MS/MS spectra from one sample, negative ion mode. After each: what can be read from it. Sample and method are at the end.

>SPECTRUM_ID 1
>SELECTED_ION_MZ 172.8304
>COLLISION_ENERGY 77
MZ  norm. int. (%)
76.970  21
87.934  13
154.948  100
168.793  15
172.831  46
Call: Likely inorganic or metal-containing ion. Confidence 0.65. The spectrum may be mixed. tR 280 s.

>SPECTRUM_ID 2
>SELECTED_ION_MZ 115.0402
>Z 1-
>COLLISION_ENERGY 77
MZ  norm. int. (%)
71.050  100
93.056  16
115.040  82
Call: Likely formula C5H8O3 ([M-H]-, ion C5H7O3-). A better scan would help confirm this. Confidence 0.92. tR 286 s.
Possible structures for C5H8O3 [M-H]- (probability): Levulinic acid, CC(=O)CCC(=O)O: 0.35; 5-oxopentanoate, O=CCCCC(=O)O: 0.11; other: 0.54
Peaks: 71.050 C4H7O- loss of CO2; 115.040 precursor

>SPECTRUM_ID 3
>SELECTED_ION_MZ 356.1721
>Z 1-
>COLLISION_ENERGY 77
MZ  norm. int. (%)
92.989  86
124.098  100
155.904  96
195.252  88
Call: Best ion formula, uncertain: C17H26NO7-. A better scan would help confirm this. Much of the strong signal is not assigned to this ion. tR 279 s.

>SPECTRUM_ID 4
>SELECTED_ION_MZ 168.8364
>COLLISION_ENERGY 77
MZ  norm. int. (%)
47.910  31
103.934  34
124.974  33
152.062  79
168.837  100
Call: Likely inorganic or metal-containing ion. Confidence 0.65. tR 282 s.

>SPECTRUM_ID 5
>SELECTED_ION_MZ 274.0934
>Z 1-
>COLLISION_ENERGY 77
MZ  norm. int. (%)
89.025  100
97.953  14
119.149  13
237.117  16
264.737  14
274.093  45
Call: Likely formula C11H17NO7 ([M-H]-, ion C11H16NO7-). Confidence 0.73. tR 281 s.
Possible structures for C11H17NO7 [M-H]- (probability): CC(O)=NC1C2OCC(O2)C(O)C1OC(C)C(=O)O: 0.48; CC(=O)NC1C2COC(O2)C(O)C1OC(C)C(=O)O: 0.05; other: 0.47
Peaks: 89.025 C3H5O3-; 274.093 precursor

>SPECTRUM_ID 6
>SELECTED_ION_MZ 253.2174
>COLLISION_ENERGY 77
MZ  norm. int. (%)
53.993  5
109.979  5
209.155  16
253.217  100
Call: Tentatively the lipid FA 16:1 (C16H30O2, [M-H]-). Confidence 0.52. tR 288 s.
Peaks: 209.155 C13H21O2- loss of C3H8; 253.217 precursor

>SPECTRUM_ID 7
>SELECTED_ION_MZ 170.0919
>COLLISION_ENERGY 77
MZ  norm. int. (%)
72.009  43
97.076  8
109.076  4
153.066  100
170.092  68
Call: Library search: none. No confident formula. Neutral losses: NH3 to 153.066. tR 286 s.

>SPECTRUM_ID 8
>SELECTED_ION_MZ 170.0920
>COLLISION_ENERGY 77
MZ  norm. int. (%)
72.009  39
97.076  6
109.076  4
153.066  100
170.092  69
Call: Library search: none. No confident formula. Neutral losses: NH3 to 153.066. tR 279 s.

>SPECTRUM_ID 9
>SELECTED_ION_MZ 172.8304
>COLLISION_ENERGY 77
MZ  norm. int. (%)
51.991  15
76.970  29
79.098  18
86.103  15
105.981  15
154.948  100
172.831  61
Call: Likely inorganic or metal-containing ion. Confidence 0.65. The spectrum may be mixed. tR 285 s.

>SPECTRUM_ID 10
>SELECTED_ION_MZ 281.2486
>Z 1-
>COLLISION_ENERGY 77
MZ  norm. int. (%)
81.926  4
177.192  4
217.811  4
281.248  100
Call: Composition C18H33O2-; not identified further. tR 286 s.

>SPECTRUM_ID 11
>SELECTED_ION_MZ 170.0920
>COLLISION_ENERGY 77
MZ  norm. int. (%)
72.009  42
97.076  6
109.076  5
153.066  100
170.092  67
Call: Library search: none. No confident formula. Neutral losses: NH3 to 153.066. tR 283 s.

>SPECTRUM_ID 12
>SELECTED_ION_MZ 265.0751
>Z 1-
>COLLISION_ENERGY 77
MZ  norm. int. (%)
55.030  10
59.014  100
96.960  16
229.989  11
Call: Composition C10H17O6S-; not identified further. A better scan would help confirm this. Confidence 0.91. tR 279 s.
Peaks: 59.014 C2H3O2-; 96.960 HO4S-

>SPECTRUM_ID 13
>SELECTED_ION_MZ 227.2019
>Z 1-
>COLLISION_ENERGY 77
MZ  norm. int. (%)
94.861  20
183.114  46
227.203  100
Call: Best ion formula, uncertain: C14H27O2-. A better scan would help confirm this. The spectrum may be mixed. tR 279 s.

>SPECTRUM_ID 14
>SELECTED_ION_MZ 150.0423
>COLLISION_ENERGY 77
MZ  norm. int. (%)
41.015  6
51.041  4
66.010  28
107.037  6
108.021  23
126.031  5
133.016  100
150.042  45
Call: Likely guanine, Nc1nc(O)c2[nH]cnc2n1 (C5H5N5O, [M-H]-). Likely class: Imidazopyrimidines. Confidence 0.90. tR 285 s.
Possible structures for C5H5N5O [M-H]- (probability): guanine, Nc1nc(O)c2[nH]cnc2n1: 0.90; other: 0.10
Peaks: 107.037 C4H3N4- loss of HNCO; 108.021 C4H2N3O- loss of CH2N2; 150.042 precursor

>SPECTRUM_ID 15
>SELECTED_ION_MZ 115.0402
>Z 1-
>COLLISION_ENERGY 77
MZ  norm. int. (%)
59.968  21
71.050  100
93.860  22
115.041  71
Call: Likely formula C5H8O3 ([M-H]-, ion C5H7O3-). Confidence 0.87. tR 278 s.
Possible structures for C5H8O3 [M-H]- (probability): 3-Oxopentanoic acid, CCC(=O)CC(=O)O: 0.30; 5-oxopentanoate, O=CCCCC(=O)O: 0.07; alpha-Ketoisovaleric acid, CC(C)C(=O)C(=O)O: 0.05; other: 0.58
Peaks: 71.050 C4H7O- loss of CO2; 115.041 precursor

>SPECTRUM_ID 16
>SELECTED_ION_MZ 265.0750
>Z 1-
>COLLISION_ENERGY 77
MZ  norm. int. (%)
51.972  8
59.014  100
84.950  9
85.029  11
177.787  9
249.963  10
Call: Likely formula C10H18O6S ([M-H]-, ion C10H17O6S-). A better scan would help confirm this. Confidence 0.72. tR 283 s.
Peaks: 59.014 C2H3O2-; 85.029 C4H5O2-

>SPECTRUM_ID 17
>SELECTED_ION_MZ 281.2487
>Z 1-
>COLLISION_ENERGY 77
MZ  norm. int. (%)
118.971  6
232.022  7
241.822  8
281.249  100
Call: Composition C18H33O2-; not identified further. tR 278 s.

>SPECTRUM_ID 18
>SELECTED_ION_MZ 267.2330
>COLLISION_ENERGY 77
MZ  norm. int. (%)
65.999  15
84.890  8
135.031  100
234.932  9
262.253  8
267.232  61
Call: Best ion formula, uncertain: C17H31O2-. Much of the strong signal is not assigned to this ion. The spectrum may be mixed. tR 281 s.

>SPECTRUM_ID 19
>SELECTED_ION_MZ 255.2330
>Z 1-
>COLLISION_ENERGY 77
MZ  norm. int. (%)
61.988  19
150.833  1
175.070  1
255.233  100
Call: Composition C16H31O2-; not identified further. tR 284 s.

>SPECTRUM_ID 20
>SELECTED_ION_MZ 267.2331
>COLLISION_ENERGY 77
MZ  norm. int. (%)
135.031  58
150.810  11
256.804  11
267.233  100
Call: Best ion formula, uncertain: C17H31O2-. tR 288 s.

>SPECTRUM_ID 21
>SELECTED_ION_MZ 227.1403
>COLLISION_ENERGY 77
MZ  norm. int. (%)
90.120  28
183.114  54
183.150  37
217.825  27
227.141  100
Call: Best ion formula, uncertain: C11H19N2O3-. Confidence 0.62. The spectrum may be mixed. tR 278 s.
Possible structures for C11H20N2O3 [M-H]- (probability): Pro-ile, CCC(C)C(NC(=O)C1CCCN1)C(=O)O: 0.14; other: 0.86
Peaks: 183.114 C9H15N2O2- loss of C2H4O; 183.150 C10H19N2O- loss of CO2; 227.141 precursor

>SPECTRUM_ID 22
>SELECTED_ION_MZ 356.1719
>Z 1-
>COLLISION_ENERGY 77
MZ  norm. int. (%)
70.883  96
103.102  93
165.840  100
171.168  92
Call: Best ion formula, uncertain: C17H26NO7-. A better scan would help confirm this. Much of the strong signal is not assigned to this ion. tR 283 s.

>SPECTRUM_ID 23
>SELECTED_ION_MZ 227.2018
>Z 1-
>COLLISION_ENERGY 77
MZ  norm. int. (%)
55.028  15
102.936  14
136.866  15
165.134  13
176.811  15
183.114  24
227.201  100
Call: Best ion formula, uncertain: C14H27O2-. The spectrum may be mixed. tR 286 s.

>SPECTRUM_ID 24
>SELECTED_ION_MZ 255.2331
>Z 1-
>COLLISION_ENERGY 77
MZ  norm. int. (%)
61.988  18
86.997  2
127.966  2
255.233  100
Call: Composition C16H31O2-; not identified further. tR 281 s.

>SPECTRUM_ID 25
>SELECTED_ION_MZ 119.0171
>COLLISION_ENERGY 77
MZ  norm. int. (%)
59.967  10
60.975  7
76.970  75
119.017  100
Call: Best ion formula, uncertain: C4H7O2S-. Confidence 0.51. tR 281 s.
Peaks: 60.975 CHOS- loss of C3H6O; 76.970 CHO2S- loss of C3H6; 119.017 precursor

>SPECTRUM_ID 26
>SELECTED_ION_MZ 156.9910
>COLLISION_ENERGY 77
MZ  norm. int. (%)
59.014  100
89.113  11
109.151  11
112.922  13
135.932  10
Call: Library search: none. No confident formula. Neutral losses: H3PO4 to 59.014. tR 284 s.

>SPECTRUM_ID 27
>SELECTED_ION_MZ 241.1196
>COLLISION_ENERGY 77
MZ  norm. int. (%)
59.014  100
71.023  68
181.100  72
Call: Composition C11H17N2O4-; not identified further. The spectrum may be mixed. tR 278 s.

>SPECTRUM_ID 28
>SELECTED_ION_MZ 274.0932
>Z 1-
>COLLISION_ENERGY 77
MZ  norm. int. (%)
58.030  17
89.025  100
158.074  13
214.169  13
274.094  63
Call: Tentatively CC(O)=NC1C2OCC(O2)C(O)C1OC(C)C(=O)O (C11H17NO7, [M-H]-). Confidence 0.54. tR 285 s.
Possible structures for C11H17NO7 [M-H]- (probability): CC(O)=NC1C2OCC(O2)C(O)C1OC(C)C(=O)O: 0.54; CC(=O)NC1C2COC(O2)C(O)C1OC(C)C(=O)O: 0.12; other: 0.34
Peaks: 58.030 C2H4NO-; 89.025 C3H5O3-; 274.094 precursor

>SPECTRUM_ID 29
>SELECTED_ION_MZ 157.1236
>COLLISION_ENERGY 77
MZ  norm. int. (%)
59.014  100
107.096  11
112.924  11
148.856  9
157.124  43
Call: Likely formula C9H18O2 ([M-H]-, ion C9H17O2-). Confidence 0.84. The spectrum may be mixed. tR 282 s.
Possible structures for C9H18O2 [M-H]- (probability): Heptyl acetate, CCCCCCCOC(C)=O: 0.28; other: 0.72
Peaks: 59.014 C2H3O2- loss of C7H14; 157.124 precursor

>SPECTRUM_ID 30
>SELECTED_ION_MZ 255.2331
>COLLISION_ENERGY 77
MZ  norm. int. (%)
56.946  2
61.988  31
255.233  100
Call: Composition C16H31O2-; not identified further. A better scan would help confirm this. tR 287 s.

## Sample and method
Organism: Escherichia coli
Mass spectrometer: Thermo Orbitrap Exploris 240
Time: 2 h
Dose: 4x MIC
Strain: clinical isolate
Material: bacterial cell pellet
Project: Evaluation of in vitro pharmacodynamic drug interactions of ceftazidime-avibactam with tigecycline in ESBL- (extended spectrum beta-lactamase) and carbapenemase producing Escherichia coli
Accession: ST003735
